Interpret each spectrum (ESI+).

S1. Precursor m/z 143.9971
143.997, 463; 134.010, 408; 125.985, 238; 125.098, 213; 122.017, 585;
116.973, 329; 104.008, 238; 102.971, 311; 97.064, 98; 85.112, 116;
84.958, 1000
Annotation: Precursor loses H2O to 125.985. tR 0.8 min.

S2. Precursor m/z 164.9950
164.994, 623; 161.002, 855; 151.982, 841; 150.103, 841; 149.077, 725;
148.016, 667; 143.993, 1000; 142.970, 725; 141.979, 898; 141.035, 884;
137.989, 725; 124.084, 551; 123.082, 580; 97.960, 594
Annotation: No annotation. tR 1.0 min.

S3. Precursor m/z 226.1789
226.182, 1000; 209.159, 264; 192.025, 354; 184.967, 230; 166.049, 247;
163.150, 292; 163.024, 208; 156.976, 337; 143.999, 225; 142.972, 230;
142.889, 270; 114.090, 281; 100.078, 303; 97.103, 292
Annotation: Composition C13H24NO2+; not identified further. A better scan would help confirm this. Much of the strong signal is not assigned to this ion. tR 4.2 min.

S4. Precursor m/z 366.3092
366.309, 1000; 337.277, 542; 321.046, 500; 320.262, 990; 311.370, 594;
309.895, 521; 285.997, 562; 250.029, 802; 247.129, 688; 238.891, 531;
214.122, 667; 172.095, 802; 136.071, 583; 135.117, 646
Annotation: By mass alone: 135.117 C10H15+. tR 5.1 min.

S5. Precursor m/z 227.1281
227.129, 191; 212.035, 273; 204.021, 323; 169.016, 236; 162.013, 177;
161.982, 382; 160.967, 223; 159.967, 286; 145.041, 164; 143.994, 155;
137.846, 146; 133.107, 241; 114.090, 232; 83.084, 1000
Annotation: Best ion formula, uncertain: C12H19O4+. Another ion of the same compound would help confirm this. Much of the strong signal is not assigned to this ion. tR 5.2 min.

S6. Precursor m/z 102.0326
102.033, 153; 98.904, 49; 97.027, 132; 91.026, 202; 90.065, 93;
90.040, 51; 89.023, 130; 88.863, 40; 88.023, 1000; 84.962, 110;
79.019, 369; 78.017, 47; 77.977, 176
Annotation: Unassigned. tR 5.8 min.

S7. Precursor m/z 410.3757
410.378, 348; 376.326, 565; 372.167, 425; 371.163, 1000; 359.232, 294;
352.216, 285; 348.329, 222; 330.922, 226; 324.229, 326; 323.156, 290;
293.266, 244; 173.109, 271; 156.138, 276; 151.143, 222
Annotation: No annotation. tR 6.0 min.

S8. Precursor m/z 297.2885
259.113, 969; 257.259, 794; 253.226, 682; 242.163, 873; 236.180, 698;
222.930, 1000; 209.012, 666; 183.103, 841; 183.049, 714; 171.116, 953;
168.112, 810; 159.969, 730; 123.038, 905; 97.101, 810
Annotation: By mass alone: 97.101 C7H13+. tR 6.3 min.

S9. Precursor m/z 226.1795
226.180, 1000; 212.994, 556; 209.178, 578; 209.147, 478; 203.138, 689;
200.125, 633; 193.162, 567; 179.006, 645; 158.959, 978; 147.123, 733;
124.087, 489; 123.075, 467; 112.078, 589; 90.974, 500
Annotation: Best ion formula, uncertain: C13H24NO2+. A better scan would help confirm this. Much of the strong signal is not assigned to this ion. tR 7.9 min.

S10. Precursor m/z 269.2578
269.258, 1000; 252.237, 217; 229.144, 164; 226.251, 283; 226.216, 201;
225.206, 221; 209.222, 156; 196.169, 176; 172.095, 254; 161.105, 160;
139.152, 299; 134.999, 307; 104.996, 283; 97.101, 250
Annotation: Precursor loses HNCO to 226.251. By mass alone: 97.101 C7H13+. tR 9.9 min.

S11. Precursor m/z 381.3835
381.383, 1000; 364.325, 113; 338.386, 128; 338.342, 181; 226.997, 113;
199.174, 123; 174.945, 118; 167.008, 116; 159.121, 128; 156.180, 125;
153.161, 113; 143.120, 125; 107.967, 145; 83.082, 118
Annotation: By mass alone: 143.120 C7H15N2O+. tR 9.9 min.

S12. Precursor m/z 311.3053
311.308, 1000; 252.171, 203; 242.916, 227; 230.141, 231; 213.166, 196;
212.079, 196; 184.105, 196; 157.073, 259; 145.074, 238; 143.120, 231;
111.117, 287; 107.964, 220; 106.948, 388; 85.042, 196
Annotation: By mass alone: 143.120 C7H15N2O+, 111.117 C8H15+. tR 9.9 min.

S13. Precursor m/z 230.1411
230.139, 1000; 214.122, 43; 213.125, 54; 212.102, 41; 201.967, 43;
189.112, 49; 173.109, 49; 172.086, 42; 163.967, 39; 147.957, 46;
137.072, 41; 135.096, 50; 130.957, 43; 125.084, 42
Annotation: Best ion formula, uncertain: C12H16N5+. Another ion of the same compound would help confirm this. tR 10.0 min.

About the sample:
Acquired on: maXis
Sample: method: C18 reversed-phase, positive mode, maXis; run type: blank
Project: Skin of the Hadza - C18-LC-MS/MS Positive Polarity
